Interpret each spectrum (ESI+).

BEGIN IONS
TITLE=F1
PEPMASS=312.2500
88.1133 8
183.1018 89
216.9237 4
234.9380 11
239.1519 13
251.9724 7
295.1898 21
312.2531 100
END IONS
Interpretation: Best ion formula, uncertain: C18H34NO3+. Retention time: 15.5 min.
Assigned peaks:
- 312.2531 = C18H34NO3+ precursor
- 183.1018 = C10H15O3+

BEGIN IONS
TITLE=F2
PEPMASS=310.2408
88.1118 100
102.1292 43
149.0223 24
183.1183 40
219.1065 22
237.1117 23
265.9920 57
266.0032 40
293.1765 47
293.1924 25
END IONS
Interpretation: Small ions: 88.1118 C5H14N+. Retention time: 15.5 min.

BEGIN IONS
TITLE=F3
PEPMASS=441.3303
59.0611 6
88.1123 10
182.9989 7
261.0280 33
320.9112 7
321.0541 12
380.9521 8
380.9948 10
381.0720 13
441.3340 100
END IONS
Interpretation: Small ions: 88.1123 C5H14N+, 59.0611 C2H7N2+. Retention time: 16.6 min.

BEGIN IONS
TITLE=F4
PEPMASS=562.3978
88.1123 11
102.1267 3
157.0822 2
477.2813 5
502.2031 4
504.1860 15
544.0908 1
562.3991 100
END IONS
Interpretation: Small ions: 102.1267 C6H16N+, 88.1123 C5H14N+. Retention time: 17.4 min.

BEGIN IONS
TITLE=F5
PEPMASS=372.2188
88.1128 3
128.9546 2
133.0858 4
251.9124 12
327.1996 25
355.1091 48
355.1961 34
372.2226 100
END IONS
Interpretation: Precursor loses CH3NO to 327.1996. Small ions: 88.1128 C5H14N+. Retention time: 17.9 min.

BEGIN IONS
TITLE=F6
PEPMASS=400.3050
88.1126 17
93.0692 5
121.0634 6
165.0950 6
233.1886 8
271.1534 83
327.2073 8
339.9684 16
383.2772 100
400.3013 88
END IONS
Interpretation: Formula candidates: C22H42NO5+ (58% of fragment height). If C22H42NO5+: main product ions: 383.2772 C22H39O5+, 271.1534 C14H23O5+, 93.0692 C7H9+. Retention time: 18.0 min.

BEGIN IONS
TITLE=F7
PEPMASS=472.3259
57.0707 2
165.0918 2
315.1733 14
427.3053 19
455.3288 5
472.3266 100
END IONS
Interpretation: Precursor loses CH3NO to 427.3053. Small ions: 165.0918 C10H13O2+, 57.0707 C4H9+. Retention time: 18.2 min.

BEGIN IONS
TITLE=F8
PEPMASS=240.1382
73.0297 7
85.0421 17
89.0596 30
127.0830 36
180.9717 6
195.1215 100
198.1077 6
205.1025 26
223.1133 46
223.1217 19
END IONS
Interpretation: Precursor loses NH3 to 223.1133, H2O + NH3 to 205.1025. Small ions: 89.0596 C4H9O2+. Retention time: 18.3 min.

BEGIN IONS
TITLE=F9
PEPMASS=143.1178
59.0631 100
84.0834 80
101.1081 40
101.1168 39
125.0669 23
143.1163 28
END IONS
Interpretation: C7H15N2O+; most likely C7H14N2O as [M+H]+. No structure assigned. Retention time: 18.5 min.

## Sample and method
Species: Rattus norvegicus
Sample: material: isolated skeletal muscle mitochondria (gastrocnemius); strain: high capacity runner (HCR); treatment: 10 minutes exercise; method: positive mode
Data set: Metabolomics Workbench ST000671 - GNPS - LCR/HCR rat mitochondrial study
Tags: Metabolomics Workbench, ST000671, MS analysis
MassIVE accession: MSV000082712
